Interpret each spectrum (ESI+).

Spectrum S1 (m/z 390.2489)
mass_to_charge=57.0704 y=111 ann=C4H9+
mass_to_charge=70.0654 y=23
mass_to_charge=71.0858 y=128 ann=C5H11+
mass_to_charge=74.0967 y=25
mass_to_charge=84.0809 y=26
mass_to_charge=85.0286 y=28
mass_to_charge=97.0650 y=22
mass_to_charge=99.0442 y=30
mass_to_charge=101.0598 y=39
mass_to_charge=105.0337 y=647 ann=C7H5O+
mass_to_charge=106.0372 y=43
mass_to_charge=109.0651 y=43 ann=C7H9O+
mass_to_charge=120.0810 y=25
mass_to_charge=121.1015 y=28
mass_to_charge=123.0444 y=24
mass_to_charge=123.0808 y=53
mass_to_charge=125.0598 y=21
mass_to_charge=134.0967 y=27
mass_to_charge=139.0757 y=39
mass_to_charge=141.0186 y=68 ann=C6H5O4+
mass_to_charge=149.0235 y=1000 ann=C8H5O3+
mass_to_charge=150.0270 y=41
mass_to_charge=167.0341 y=84 ann=C8H7O4+
mass_to_charge=169.0861 y=129 ann=C9H13O3+
mass_to_charge=179.0705 y=457 ann=C10H11O3+
mass_to_charge=180.0743 y=29
mass_to_charge=183.1021 y=25
mass_to_charge=197.0814 y=237 ann=C10H13O4+
mass_to_charge=197.1179 y=35
Assignment: Best ion formula, uncertain: C19H36NO7+. A better scan would help confirm this. (p = 0.74). Retention 150 s.

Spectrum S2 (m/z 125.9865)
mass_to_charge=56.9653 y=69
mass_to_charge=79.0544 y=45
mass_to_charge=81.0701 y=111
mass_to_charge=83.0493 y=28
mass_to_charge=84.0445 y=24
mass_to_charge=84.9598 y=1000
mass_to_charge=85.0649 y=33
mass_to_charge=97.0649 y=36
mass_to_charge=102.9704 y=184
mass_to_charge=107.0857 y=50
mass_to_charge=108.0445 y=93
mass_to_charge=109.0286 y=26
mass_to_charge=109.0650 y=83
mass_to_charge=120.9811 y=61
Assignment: Probably not a sample metabolite as such: calcium adduct ion, CaC3H4NO2+. (p = 0.65). Retention 150 s.

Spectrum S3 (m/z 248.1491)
mass_to_charge=55.0547 y=82 ann=C4H7+
mass_to_charge=59.0496 y=87 ann=C3H7O+
mass_to_charge=71.0495 y=77 ann=C4H7O+
mass_to_charge=79.0545 y=65 ann=C6H7+
mass_to_charge=85.0285 y=85 ann=C4H5O2+
mass_to_charge=85.0649 y=387 ann=C5H9O+
mass_to_charge=93.0701 y=81 ann=C7H9+
mass_to_charge=95.0492 y=70 ann=C6H7O+
mass_to_charge=95.0856 y=68 ann=C7H11+
mass_to_charge=97.0649 y=275 ann=C6H9O+
mass_to_charge=99.0442 y=835 ann=C5H7O2+
mass_to_charge=100.0475 y=55
mass_to_charge=101.0599 y=208 ann=C5H9O2+
mass_to_charge=107.0857 y=61 ann=C8H11+
mass_to_charge=109.0650 y=62 ann=C7H9O+
mass_to_charge=111.0442 y=585 ann=C6H7O2+
mass_to_charge=111.0806 y=236 ann=C7H11O+
mass_to_charge=113.0599 y=729 ann=C6H9O2+
mass_to_charge=121.1014 y=70
mass_to_charge=123.0806 y=198
mass_to_charge=125.0599 y=115 ann=C7H9O2+
mass_to_charge=127.0755 y=164 ann=C7H11O2+
mass_to_charge=131.0706 y=70 ann=C6H11O3+
mass_to_charge=135.0444 y=92 ann=C8H7O2+
mass_to_charge=141.0549 y=103
mass_to_charge=153.0549 y=153 ann=C8H9O3+ (loss of C3H13NO2)
mass_to_charge=153.0912 y=96 ann=C9H13O2+ (loss of C2H9NO3)
mass_to_charge=155.0703 y=99 ann=C8H11O3+ (loss of C3H11NO2)
mass_to_charge=167.1069 y=78 ann=C10H15O2+ (loss of CH7NO3)
mass_to_charge=171.0653 y=1000 ann=C8H11O4+ (loss of C3H11NO)
mass_to_charge=171.1018 y=109 ann=C9H15O3+ (loss of C2H7NO2)
mass_to_charge=172.0690 y=76
mass_to_charge=173.0811 y=117 ann=C8H13O4+ (loss of C3H9NO)
mass_to_charge=195.1022 y=70 ann=C11H15O3+ (loss of 2 H2O + NH3)
mass_to_charge=213.1124 y=115 ann=C11H17O4+ (loss of H2O + NH3)
mass_to_charge=231.0867 y=146
Assignment: Ion C11H22NO5+, likely [M+NH4]+ of C11H18O5; structure open. A better scan would help confirm this. (p = 0.82). Retention 150 s.

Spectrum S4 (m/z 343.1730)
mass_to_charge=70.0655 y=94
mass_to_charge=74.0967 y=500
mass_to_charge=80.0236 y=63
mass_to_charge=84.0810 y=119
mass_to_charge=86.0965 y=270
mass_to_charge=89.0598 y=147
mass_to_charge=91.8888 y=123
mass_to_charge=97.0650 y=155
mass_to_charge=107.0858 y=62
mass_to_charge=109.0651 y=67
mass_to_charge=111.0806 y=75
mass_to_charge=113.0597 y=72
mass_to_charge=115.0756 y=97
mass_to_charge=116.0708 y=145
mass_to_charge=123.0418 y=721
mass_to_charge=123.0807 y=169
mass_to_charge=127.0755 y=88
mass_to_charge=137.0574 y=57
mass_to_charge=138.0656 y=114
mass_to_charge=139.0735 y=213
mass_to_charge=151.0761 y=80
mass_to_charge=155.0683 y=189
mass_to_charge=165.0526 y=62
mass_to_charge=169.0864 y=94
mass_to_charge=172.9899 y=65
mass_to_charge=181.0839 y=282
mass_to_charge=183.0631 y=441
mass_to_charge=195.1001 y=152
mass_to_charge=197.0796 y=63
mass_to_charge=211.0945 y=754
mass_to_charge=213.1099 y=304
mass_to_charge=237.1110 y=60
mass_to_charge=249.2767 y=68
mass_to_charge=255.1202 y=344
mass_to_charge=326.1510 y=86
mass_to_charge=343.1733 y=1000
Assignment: Fragments with one fitting formula: 151.0761 C9H11O2+, 127.0755 C7H11O2+, 116.0708 C5H10NO2+, 115.0756 C6H11O2+, 111.0806 C7H11O+, 109.0651 C7H9O+, 107.0858 C8H11+, 97.0650 C6H9O+, 89.0598 C4H9O2+, 86.0965 C5H12N+, 84.0810 C5H10N+, 74.0967 C4H12N+, 70.0655 C4H8N+. Often a marker: 89.0598 (polyethylene glycol unit), 86.0965 (leucine or isoleucine immonium), 84.0810 (lysine or pipecolate immonium); isomers are possible. Retention 151 s.

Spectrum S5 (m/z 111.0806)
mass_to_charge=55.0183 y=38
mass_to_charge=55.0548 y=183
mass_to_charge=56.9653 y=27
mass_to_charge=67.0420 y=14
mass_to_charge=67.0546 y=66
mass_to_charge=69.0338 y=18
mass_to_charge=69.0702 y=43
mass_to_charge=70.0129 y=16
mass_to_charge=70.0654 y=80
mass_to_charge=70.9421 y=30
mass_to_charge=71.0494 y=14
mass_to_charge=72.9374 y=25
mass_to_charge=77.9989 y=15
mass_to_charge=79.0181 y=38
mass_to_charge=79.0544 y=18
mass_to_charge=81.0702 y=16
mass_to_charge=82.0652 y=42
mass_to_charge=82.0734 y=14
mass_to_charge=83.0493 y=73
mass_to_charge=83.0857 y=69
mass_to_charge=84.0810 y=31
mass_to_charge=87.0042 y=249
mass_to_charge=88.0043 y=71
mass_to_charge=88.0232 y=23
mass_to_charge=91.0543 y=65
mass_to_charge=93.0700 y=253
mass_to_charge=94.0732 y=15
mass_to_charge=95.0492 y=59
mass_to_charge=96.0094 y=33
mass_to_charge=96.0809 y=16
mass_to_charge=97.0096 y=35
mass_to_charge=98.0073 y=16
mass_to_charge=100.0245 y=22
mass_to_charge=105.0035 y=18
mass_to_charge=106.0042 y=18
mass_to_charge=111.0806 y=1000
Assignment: Losses from the precursor: H2O to 93.0700, CO to 83.0857, C2H4 to 83.0493, C2H2O to 69.0702. Fragments with one fitting formula: 95.0492 C6H7O+, 93.0700 C7H9+, 83.0857 C6H11+, 83.0493 C5H7O+, 82.0652 C5H8N+, 81.0702 C6H9+, 79.0544 C6H7+, 71.0494 C4H7O+, 70.0654 C4H8N+, 69.0702 C5H9+, 69.0338 C4H5O+, 67.0546 C5H7+, 55.0548 C4H7+, 55.0183 C3H3O+. Often a marker: 70.0654 (proline immonium); isomers are possible. Retention 152 s.

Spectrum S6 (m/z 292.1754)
mass_to_charge=55.0548 y=63 ann=C4H7+
mass_to_charge=59.0496 y=491 ann=C3H7O+
mass_to_charge=69.0703 y=47 ann=C5H9+
mass_to_charge=71.0494 y=51 ann=C4H7O+
mass_to_charge=81.0700 y=68 ann=C6H9+
mass_to_charge=83.0493 y=92 ann=C5H7O+
mass_to_charge=85.0649 y=46 ann=C5H9O+
mass_to_charge=93.0700 y=83 ann=C7H9+
mass_to_charge=95.0856 y=140 ann=C7H11+
mass_to_charge=97.0649 y=478 ann=C6H9O+
mass_to_charge=98.0683 y=47
mass_to_charge=98.0728 y=53
mass_to_charge=99.0442 y=110 ann=C5H7O2+
mass_to_charge=99.0805 y=60 ann=C6H11O+
mass_to_charge=101.0598 y=446 ann=C5H9O2+
mass_to_charge=109.0650 y=467 ann=C7H9O+
mass_to_charge=110.0684 y=65
mass_to_charge=111.0442 y=80 ann=C6H7O2+
mass_to_charge=111.0806 y=196 ann=C7H11O+
mass_to_charge=113.0598 y=166 ann=C6H9O2+
mass_to_charge=115.0756 y=174 ann=C6H11O2+
mass_to_charge=121.1014 y=123
mass_to_charge=123.0807 y=480
mass_to_charge=124.0841 y=55
mass_to_charge=125.0600 y=63 ann=C7H9O2+
mass_to_charge=127.0756 y=147 ann=C7H11O2+
mass_to_charge=131.0706 y=1000 ann=C6H11O3+
mass_to_charge=132.0741 y=80
mass_to_charge=139.0758 y=81 ann=C8H11O2+
mass_to_charge=141.0914 y=90 ann=C8H13O2+
mass_to_charge=169.0861 y=731
mass_to_charge=170.0894 y=179
mass_to_charge=171.1018 y=98 ann=C9H15O3+
mass_to_charge=193.1231 y=47 ann=C12H17O2+ (loss of CH9NO4)
mass_to_charge=211.1330 y=50 ann=C12H19O3+ (loss of CH7NO3)
mass_to_charge=257.1379 y=45 ann=C13H21O5+ (loss of H2O + NH3)
Assignment: Ion C13H26NO6+, likely [M+NH4]+ of C13H22O6; structure open. (p = 0.80). Retention 152 s.

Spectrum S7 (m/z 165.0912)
mass_to_charge=57.0340 y=23
mass_to_charge=59.0496 y=26
mass_to_charge=67.0546 y=24
mass_to_charge=79.0545 y=32
mass_to_charge=81.0701 y=49 ann=C6H9+ (loss of C4H4O2)
mass_to_charge=84.9598 y=1000
mass_to_charge=85.0285 y=47 ann=C4H5O2+ (loss of C6H8)
mass_to_charge=91.0544 y=44 ann=C7H7+ (loss of C3H6O2)
mass_to_charge=93.0700 y=70 ann=C7H9+ (loss of C3H4O2)
mass_to_charge=95.0856 y=191 ann=C7H11+ (loss of C3H2O2)
mass_to_charge=102.9704 y=161
mass_to_charge=105.0700 y=37
mass_to_charge=107.0493 y=26
mass_to_charge=107.0856 y=36
mass_to_charge=109.0650 y=101 ann=C7H9O+ (loss of C3H4O)
mass_to_charge=109.1013 y=27
mass_to_charge=111.0442 y=30
mass_to_charge=119.0858 y=168 ann=C9H11+ (loss of CH2O2)
mass_to_charge=120.0811 y=40
mass_to_charge=120.9810 y=78
mass_to_charge=121.0650 y=30
mass_to_charge=121.1015 y=187
mass_to_charge=123.0807 y=816
mass_to_charge=123.1171 y=59
mass_to_charge=124.0839 y=69
mass_to_charge=125.0964 y=28
mass_to_charge=125.9865 y=41
mass_to_charge=139.1122 y=141
mass_to_charge=143.9971 y=62
mass_to_charge=147.0807 y=184 ann=C10H11O+ (loss of H2O)
mass_to_charge=149.0963 y=21
mass_to_charge=165.0912 y=388 ann=C10H13O2+ (precursor)
Assignment: Composition C10H13O2+; not identified further. (p = 0.96). Retention 152 s.

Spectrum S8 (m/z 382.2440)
mass_to_charge=55.0548 y=132 ann=C4H7+
mass_to_charge=57.0340 y=114 ann=C3H5O+
mass_to_charge=59.0496 y=97 ann=C3H7O+
mass_to_charge=67.0546 y=53 ann=C5H7+
mass_to_charge=69.0703 y=83 ann=C5H9+
mass_to_charge=73.0651 y=117 ann=C4H9O+
mass_to_charge=75.0444 y=25
mass_to_charge=79.0545 y=62 ann=C6H7+
mass_to_charge=81.0701 y=31
mass_to_charge=83.0493 y=141 ann=C5H7O+
mass_to_charge=84.0808 y=27
mass_to_charge=85.0285 y=194 ann=C4H5O2+
mass_to_charge=95.0856 y=120 ann=C7H11+
mass_to_charge=97.0649 y=1000 ann=C6H9O+
mass_to_charge=98.0682 y=65
mass_to_charge=99.0441 y=151 ann=C5H7O2+
mass_to_charge=99.0806 y=53 ann=C6H11O+
mass_to_charge=101.0598 y=267 ann=C5H9O2+
mass_to_charge=109.1013 y=28
mass_to_charge=111.0808 y=43 ann=C7H11O+
mass_to_charge=113.0599 y=59 ann=C6H9O2+
mass_to_charge=115.0756 y=258 ann=C6H11O2+
mass_to_charge=121.1014 y=39
mass_to_charge=123.0807 y=501
mass_to_charge=123.1173 y=37
mass_to_charge=125.0600 y=249 ann=C7H9O2+
mass_to_charge=131.0705 y=51 ann=C6H11O3+
mass_to_charge=137.0963 y=43 ann=C9H13O+
mass_to_charge=139.0758 y=66 ann=C8H11O2+
mass_to_charge=141.0912 y=45 ann=C8H13O2+
mass_to_charge=141.1278 y=33
mass_to_charge=157.0861 y=24
mass_to_charge=165.0912 y=152 ann=C10H13O2+
mass_to_charge=205.1230 y=38
mass_to_charge=209.0785 y=42
mass_to_charge=223.0944 y=28
Assignment: Ion C17H36NO8+, likely [M+NH4]+ of C17H32O8; structure open. (p = 0.80). Retention 154 s.

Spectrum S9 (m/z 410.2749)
mass_to_charge=55.0548 y=120 ann=C4H7+
mass_to_charge=57.0340 y=118 ann=C3H5O+
mass_to_charge=59.0496 y=113 ann=C3H7O+
mass_to_charge=69.0702 y=107 ann=C5H9+
mass_to_charge=70.0656 y=32
mass_to_charge=73.0651 y=152 ann=C4H9O+
mass_to_charge=79.0544 y=67 ann=C6H7+
mass_to_charge=81.0701 y=36
mass_to_charge=83.0493 y=135 ann=C5H7O+
mass_to_charge=84.0810 y=31
mass_to_charge=85.0285 y=193 ann=C4H5O2+
mass_to_charge=86.0966 y=43
mass_to_charge=95.0494 y=30
mass_to_charge=95.0856 y=111 ann=C7H11+
mass_to_charge=97.0649 y=1000 ann=C6H9O+
mass_to_charge=98.0683 y=49
mass_to_charge=99.0441 y=197 ann=C5H7O2+
mass_to_charge=99.0806 y=43 ann=C6H11O+
mass_to_charge=101.0598 y=368 ann=C5H9O2+
mass_to_charge=104.1072 y=40
mass_to_charge=109.0650 y=100 ann=C7H9O+
mass_to_charge=111.0805 y=63 ann=C7H11O+
mass_to_charge=113.0598 y=95 ann=C6H9O2+
mass_to_charge=115.0756 y=277 ann=C6H11O2+
mass_to_charge=116.0789 y=29
mass_to_charge=121.1016 y=56
mass_to_charge=123.0806 y=389
mass_to_charge=124.0843 y=41
mass_to_charge=125.0600 y=320 ann=C7H9O2+
mass_to_charge=131.0707 y=161 ann=C6H11O3+
mass_to_charge=137.0965 y=80 ann=C9H13O+
mass_to_charge=139.0759 y=47 ann=C8H11O2+
mass_to_charge=141.0916 y=56 ann=C8H13O2+
mass_to_charge=155.1072 y=36
mass_to_charge=165.0912 y=155 ann=C10H13O2+
mass_to_charge=410.2754 y=50 ann=C19H40NO8+ (precursor)
Assignment: Ion C19H40NO8+, likely [M+NH4]+ of C19H36O8; structure open. (p = 0.81). Retention 154 s.

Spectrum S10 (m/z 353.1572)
mass_to_charge=55.0548 y=31 ann=C4H7+
mass_to_charge=59.0497 y=55 ann=C3H7O+
mass_to_charge=71.0495 y=41 ann=C4H7O+
mass_to_charge=83.0493 y=49 ann=C5H7O+
mass_to_charge=84.0810 y=35
mass_to_charge=85.0286 y=42 ann=C4H5O2+
mass_to_charge=85.0649 y=30 ann=C5H9O+
mass_to_charge=95.0857 y=43 ann=C7H11+
mass_to_charge=97.0649 y=205 ann=C6H9O+
mass_to_charge=99.0442 y=97 ann=C5H7O2+
mass_to_charge=101.0599 y=84 ann=C5H9O2+
mass_to_charge=109.0652 y=63 ann=C7H9O+
mass_to_charge=111.0055 y=87 ann=C3H4NaO3+
mass_to_charge=111.0443 y=41 ann=C6H7O2+
mass_to_charge=111.0807 y=48 ann=C7H11O+
mass_to_charge=113.0598 y=66 ann=C6H9O2+
mass_to_charge=115.0755 y=72 ann=C6H11O2+
mass_to_charge=123.0806 y=104
mass_to_charge=125.0212 y=36 ann=C4H6NaO3+
mass_to_charge=125.0601 y=29 ann=C7H9O2+
mass_to_charge=131.0706 y=43 ann=C6H11O3+
mass_to_charge=137.0965 y=28 ann=C9H13O+
mass_to_charge=169.0860 y=28 ann=C9H13O3+
mass_to_charge=177.1251 y=70 ann=C10H18NaO+
mass_to_charge=181.0842 y=36 ann=C8H14NaO3+
mass_to_charge=183.0631 y=41 ann=C7H12NaO4+
mass_to_charge=191.0685 y=61 ann=C9H12NaO3+
mass_to_charge=209.0788 y=499 ann=C9H14NaO4+
mass_to_charge=210.0821 y=54
mass_to_charge=223.0941 y=122 ann=C10H16NaO4+
mass_to_charge=247.1306 y=160 ann=C13H20NaO3+
mass_to_charge=265.1412 y=597 ann=C13H22NaO4+ (loss of C3H4O3)
mass_to_charge=266.1449 y=81
mass_to_charge=267.1208 y=28 ann=C12H20NaO5+ (loss of C4H6O2)
mass_to_charge=335.1468 y=49 ann=C16H24NaO6+ (loss of H2O)
mass_to_charge=353.1573 y=1000 ann=C16H26NaO7+ (precursor)
Assignment: Best ion formula, uncertain: C16H26NaO7+. (p = 0.56). Retention 154 s.

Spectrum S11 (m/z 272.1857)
mass_to_charge=93.0700 y=147 ann=C7H9+
mass_to_charge=97.0649 y=484 ann=C6H9O+
mass_to_charge=99.0441 y=146 ann=C5H7O2+
mass_to_charge=101.0598 y=285 ann=C5H9O2+
mass_to_charge=107.0858 y=187 ann=C8H11+
mass_to_charge=109.0650 y=371 ann=C7H9O+
mass_to_charge=111.0443 y=314 ann=C6H7O2+
mass_to_charge=111.0806 y=176 ann=C7H11O+
mass_to_charge=113.0599 y=267 ann=C6H9O2+
mass_to_charge=115.0755 y=141 ann=C6H11O2+
mass_to_charge=121.1014 y=238
mass_to_charge=123.0806 y=1000
mass_to_charge=127.0756 y=233 ann=C7H11O2+
mass_to_charge=135.0804 y=146 ann=C9H11O+
mass_to_charge=137.0602 y=141 ann=C8H9O2+
mass_to_charge=137.0969 y=128 ann=C9H13O+
mass_to_charge=139.0758 y=161 ann=C8H11O2+
mass_to_charge=139.1120 y=277 ann=C9H15O+
mass_to_charge=149.0962 y=292 ann=C10H13O+
mass_to_charge=151.0756 y=148
mass_to_charge=151.1120 y=179 ann=C10H15O+
mass_to_charge=153.0913 y=168 ann=C9H13O2+
mass_to_charge=167.1068 y=500 ann=C10H15O2+
mass_to_charge=169.0860 y=433 ann=C9H13O3+
mass_to_charge=177.0913 y=522 ann=C11H13O2+ (loss of C3H13NO2)
mass_to_charge=179.0705 y=829
mass_to_charge=181.0861 y=204
mass_to_charge=191.1072 y=203 ann=C12H15O2+ (loss of C2H11NO2)
mass_to_charge=193.1227 y=177 ann=C12H17O2+ (loss of C2H9NO2)
mass_to_charge=195.1022 y=494 ann=C11H15O3+ (loss of C3H11NO)
mass_to_charge=199.0968 y=151 ann=C10H15O4+ (loss of C4H11N)
mass_to_charge=209.1176 y=521 ann=C12H17O3+ (loss of C2H9NO)
mass_to_charge=219.1016 y=251
mass_to_charge=237.1123 y=504
mass_to_charge=239.1283 y=197
mass_to_charge=255.1231 y=204
Assignment: Ion C14H26NO4+, likely [M+NH4]+ of C14H22O4; structure open. A better scan would help confirm this. (p = 0.79). Retention 155 s.

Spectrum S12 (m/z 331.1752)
mass_to_charge=74.0967 y=165
mass_to_charge=81.0701 y=88 ann=C6H9+
mass_to_charge=83.0493 y=49 ann=C5H7O+
mass_to_charge=84.0809 y=50
mass_to_charge=95.0856 y=65 ann=C7H11+
mass_to_charge=97.0648 y=195 ann=C6H9O+
mass_to_charge=99.0442 y=63 ann=C5H7O2+
mass_to_charge=101.0599 y=285 ann=C5H9O2+
mass_to_charge=107.0856 y=49 ann=C8H11+
mass_to_charge=109.0650 y=699 ann=C7H9O+
mass_to_charge=111.0442 y=185 ann=C6H7O2+
mass_to_charge=111.0807 y=71 ann=C7H11O+
mass_to_charge=113.0598 y=65 ann=C6H9O2+
mass_to_charge=115.0755 y=64 ann=C6H11O2+
mass_to_charge=121.1014 y=87
mass_to_charge=123.0807 y=272
mass_to_charge=125.0600 y=130 ann=C7H9O2+
mass_to_charge=127.0757 y=74 ann=C7H11O2+
mass_to_charge=137.0965 y=51 ann=C9H13O+
mass_to_charge=139.0757 y=85 ann=C8H11O2+
mass_to_charge=141.0916 y=81 ann=C8H13O2+
mass_to_charge=151.0757 y=104 ann=C9H11O2+
mass_to_charge=153.0548 y=164 ann=C8H9O3+
mass_to_charge=155.0706 y=70 ann=C8H11O3+
mass_to_charge=167.1068 y=95 ann=C10H15O2+
mass_to_charge=169.0861 y=1000 ann=C9H13O3+
mass_to_charge=170.0897 y=105
mass_to_charge=191.1070 y=48
mass_to_charge=209.1176 y=143 ann=C12H17O3+
mass_to_charge=219.1017 y=60 ann=C13H15O3+
mass_to_charge=233.1175 y=65 ann=C14H17O3+ (loss of C2H10O4)
mass_to_charge=251.1278 y=128 ann=C14H19O4+ (loss of C2H8O3)
mass_to_charge=269.1384 y=74 ann=C14H21O5+ (loss of C2H6O2)
mass_to_charge=279.1229 y=97 ann=C15H19O5+ (loss of CH8O2)
mass_to_charge=297.1334 y=173 ann=C15H21O6+ (loss of CH6O)
mass_to_charge=331.1763 y=47 ann=C16H27O7+ (precursor)
Assignment: Best ion formula, uncertain: C16H27O7+. (p = 0.82). Retention 155 s.

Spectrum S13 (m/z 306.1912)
mass_to_charge=55.0548 y=89 ann=C4H7+
mass_to_charge=57.0340 y=66 ann=C3H5O+
mass_to_charge=59.0497 y=73 ann=C3H7O+
mass_to_charge=69.0703 y=58 ann=C5H9+
mass_to_charge=70.0655 y=208 ann=C4H8N+
mass_to_charge=71.0494 y=48 ann=C4H7O+
mass_to_charge=81.0702 y=47 ann=C6H9+
mass_to_charge=95.0857 y=75 ann=C7H11+
mass_to_charge=97.0649 y=592 ann=C6H9O+
mass_to_charge=99.0442 y=120 ann=C5H7O2+
mass_to_charge=99.0805 y=73 ann=C6H11O+
mass_to_charge=101.0599 y=297 ann=C5H9O2+
mass_to_charge=109.0650 y=320 ann=C7H9O+
mass_to_charge=111.0443 y=94 ann=C6H7O2+
mass_to_charge=111.0807 y=73 ann=C7H11O+
mass_to_charge=112.0871 y=62
mass_to_charge=113.0599 y=119 ann=C6H9O2+
mass_to_charge=115.0756 y=552 ann=C6H11O2+
mass_to_charge=119.0858 y=52 ann=C9H11+
mass_to_charge=121.1015 y=138
mass_to_charge=123.0807 y=287
mass_to_charge=125.0601 y=73 ann=C7H9O2+
mass_to_charge=127.0757 y=127 ann=C7H11O2+
mass_to_charge=139.0759 y=79 ann=C8H11O2+
mass_to_charge=139.1121 y=92 ann=C9H15O+
mass_to_charge=141.0914 y=64 ann=C8H13O2+
mass_to_charge=157.1225 y=80 ann=C9H17O2+
mass_to_charge=165.0913 y=112 ann=C10H13O2+
mass_to_charge=167.1071 y=79 ann=C10H15O2+
mass_to_charge=169.0862 y=1000
mass_to_charge=170.0895 y=115
mass_to_charge=183.1021 y=236
mass_to_charge=185.1178 y=135 ann=C10H17O3+
mass_to_charge=187.0969 y=99 ann=C9H15O4+
mass_to_charge=193.0865 y=60 ann=C11H13O3+
mass_to_charge=211.0967 y=89 ann=C11H15O4+ (loss of C3H13NO2)
Assignment: Best ion formula, uncertain: C14H28NO6+. A better scan would help confirm this. (p = 0.82). Retention 156 s.

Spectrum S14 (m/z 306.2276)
mass_to_charge=55.0547 y=94 ann=C4H7+
mass_to_charge=57.0340 y=77 ann=C3H5O+
mass_to_charge=59.0496 y=80 ann=C3H7O+
mass_to_charge=69.0702 y=71 ann=C5H9+
mass_to_charge=70.0655 y=152
mass_to_charge=85.0285 y=50 ann=C4H5O2+
mass_to_charge=95.0855 y=87 ann=C7H11+
mass_to_charge=97.0649 y=791 ann=C6H9O+
mass_to_charge=98.0683 y=48
mass_to_charge=99.0442 y=135 ann=C5H7O2+
mass_to_charge=99.0805 y=75 ann=C6H11O+
mass_to_charge=101.0598 y=304 ann=C5H9O2+
mass_to_charge=109.0650 y=279 ann=C7H9O+
mass_to_charge=111.0441 y=90 ann=C6H7O2+
mass_to_charge=111.0806 y=77 ann=C7H11O+
mass_to_charge=112.0872 y=63
mass_to_charge=113.0599 y=125 ann=C6H9O2+
mass_to_charge=115.0756 y=646 ann=C6H11O2+
mass_to_charge=119.0858 y=73 ann=C9H11+
mass_to_charge=121.1014 y=175
mass_to_charge=123.0807 y=372
mass_to_charge=125.0600 y=120 ann=C7H9O2+
mass_to_charge=127.0756 y=153 ann=C7H11O2+
mass_to_charge=139.0757 y=68 ann=C8H11O2+
mass_to_charge=139.1122 y=76 ann=C9H15O+
mass_to_charge=141.0914 y=101 ann=C8H13O2+
mass_to_charge=157.1221 y=54 ann=C9H17O2+
mass_to_charge=165.0913 y=120 ann=C10H13O2+
mass_to_charge=169.0861 y=1000
mass_to_charge=170.0893 y=82
mass_to_charge=183.1020 y=270
mass_to_charge=185.1176 y=118
mass_to_charge=187.0967 y=144
mass_to_charge=193.0864 y=74
mass_to_charge=211.0969 y=93
mass_to_charge=229.1074 y=65
Assignment: Best ion formula, uncertain: C15H32NO5+. This ion alone may not settle the call. (p = 0.61). Retention 156 s.

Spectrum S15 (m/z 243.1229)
mass_to_charge=55.0548 y=84 ann=C4H7+
mass_to_charge=57.0340 y=121 ann=C3H5O+
mass_to_charge=59.0497 y=87 ann=C3H7O+
mass_to_charge=69.0703 y=179 ann=C5H9+
mass_to_charge=79.0545 y=97 ann=C6H7+
mass_to_charge=81.0701 y=73 ann=C6H9+
mass_to_charge=85.0285 y=107 ann=C4H5O2+
mass_to_charge=95.0492 y=75 ann=C6H7O+
mass_to_charge=95.0856 y=124 ann=C7H11+
mass_to_charge=97.0649 y=1000 ann=C6H9O+
mass_to_charge=98.0683 y=78
mass_to_charge=99.0441 y=73 ann=C5H7O2+
mass_to_charge=101.0598 y=167 ann=C5H9O2+
mass_to_charge=107.0856 y=102 ann=C8H11+
mass_to_charge=109.0650 y=309 ann=C7H9O+
mass_to_charge=109.1014 y=94 ann=C8H13+
mass_to_charge=111.0442 y=569 ann=C6H7O2+
mass_to_charge=113.0599 y=469 ann=C6H9O2+
mass_to_charge=115.0756 y=363 ann=C6H11O2+
mass_to_charge=121.1015 y=228
mass_to_charge=123.0807 y=622
mass_to_charge=125.0600 y=380 ann=C7H9O2+
mass_to_charge=127.0757 y=91 ann=C7H11O2+
mass_to_charge=129.0549 y=82 ann=C6H9O3+
mass_to_charge=137.0965 y=231 ann=C9H13O+
mass_to_charge=139.0758 y=147 ann=C8H11O2+
mass_to_charge=139.1122 y=186 ann=C9H15O+
mass_to_charge=151.0757 y=86 ann=C9H11O2+ (loss of C3H8O3)
mass_to_charge=165.0911 y=146 ann=C10H13O2+ (loss of C2H6O3)
mass_to_charge=167.0705 y=179 ann=C9H11O3+ (loss of C3H8O2)
mass_to_charge=167.1068 y=416 ann=C10H15O2+ (loss of C2H4O3)
mass_to_charge=169.0861 y=147 ann=C9H13O3+ (loss of C3H6O2)
mass_to_charge=179.1071 y=191 ann=C11H15O2+ (loss of CH2O2 + H2O)
mass_to_charge=185.0812 y=92 ann=C9H13O4+ (loss of C3H6O)
mass_to_charge=207.1021 y=101 ann=C12H15O3+ (loss of 2 H2O)
mass_to_charge=209.1176 y=112
Assignment: Ion C12H19O5+, likely [M+H]+ of C12H18O5; structure open. (p = 0.85). Retention 158 s.

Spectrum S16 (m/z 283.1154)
mass_to_charge=95.0856 y=75 ann=C7H11+
mass_to_charge=97.0648 y=136 ann=C6H9O+
mass_to_charge=101.0598 y=85 ann=C5H9O2+
mass_to_charge=107.0856 y=63 ann=C8H11+
mass_to_charge=109.0650 y=171 ann=C7H9O+
mass_to_charge=109.1013 y=59 ann=C8H13+
mass_to_charge=111.0054 y=77 ann=C3H4NaO3+
mass_to_charge=111.0443 y=94 ann=C6H7O2+
mass_to_charge=111.0807 y=82 ann=C7H11O+
mass_to_charge=113.0599 y=96 ann=C6H9O2+
mass_to_charge=115.0757 y=102 ann=C6H11O2+
mass_to_charge=121.1014 y=77
mass_to_charge=123.0419 y=105 ann=C5H8NaO2+
mass_to_charge=123.0808 y=209
mass_to_charge=125.0213 y=68 ann=C4H6NaO3+
mass_to_charge=125.0601 y=68 ann=C7H9O2+
mass_to_charge=137.0965 y=86 ann=C9H13O+
mass_to_charge=139.0729 y=132 ann=C6H12NaO2+
mass_to_charge=153.0547 y=53 ann=C8H9O3+
mass_to_charge=159.1171 y=75
mass_to_charge=161.0962 y=78 ann=C11H13O+
mass_to_charge=165.0912 y=68 ann=C10H13O2+
mass_to_charge=167.0698 y=68 ann=C9H11O3+
mass_to_charge=169.0861 y=72 ann=C9H13O3+
mass_to_charge=177.0896 y=68 ann=C9H14NaO2+
mass_to_charge=179.1071 y=103 ann=C11H15O2+
mass_to_charge=192.1024 y=80
mass_to_charge=195.1364 y=129 ann=C10H20NaO2+ (loss of C2O4)
mass_to_charge=205.1224 y=52
mass_to_charge=207.1019 y=92 ann=C12H15O3+ (loss of H5NaO3)
mass_to_charge=209.0789 y=783 ann=C9H14NaO4+ (loss of C3H6O2)
mass_to_charge=210.0822 y=91
mass_to_charge=219.1130 y=64
mass_to_charge=225.1118 y=50 ann=C12H17O4+ (loss of H3NaO2)
mass_to_charge=265.1424 y=91
mass_to_charge=283.1157 y=1000 ann=C12H20NaO6+ (precursor)
Assignment: Ion C12H20NaO6+, likely [M+Na]+ of C12H20O6; structure open. (p = 0.89). Retention 159 s.

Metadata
Species: Mus musculus
Mass spectrometer: Q Exactive
Material: feces
Treatment: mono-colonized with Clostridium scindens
Title: Mono-Colonized GF Reporter Mice
